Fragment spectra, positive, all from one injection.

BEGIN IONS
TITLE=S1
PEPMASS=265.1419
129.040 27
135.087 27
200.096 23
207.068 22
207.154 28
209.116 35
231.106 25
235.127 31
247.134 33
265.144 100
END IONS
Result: Ion formula probably C15H21O4+. A better scan would help confirm this. Some main peaks are unassigned, so the spectrum may be mixed. Elutes at 2.2 min.

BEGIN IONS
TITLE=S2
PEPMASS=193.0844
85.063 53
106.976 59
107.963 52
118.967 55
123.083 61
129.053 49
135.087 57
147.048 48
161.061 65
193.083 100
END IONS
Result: Ion formula probably C9H14NaO3+. Another ion of the same compound would help confirm this. Elutes at 2.2 min.

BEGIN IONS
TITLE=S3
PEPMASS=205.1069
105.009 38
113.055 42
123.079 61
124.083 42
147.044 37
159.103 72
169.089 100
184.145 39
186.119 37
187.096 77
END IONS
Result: Neutral losses: H2O to 187.096. Peaks explained: 187.096 C9H15O4+, 123.079 C8H11O+. Ion formula probably C9H17O5+. Some main peaks are unassigned, so the spectrum may be mixed. Elutes at 2.1 min.

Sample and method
Listed for the study as a whole: Homo sapiens, environmental samples
Acquired on: maXis
Preparation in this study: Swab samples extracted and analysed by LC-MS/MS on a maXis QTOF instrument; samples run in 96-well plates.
This injection: material: house wall surface
Project: Amazon skin and environmental samples
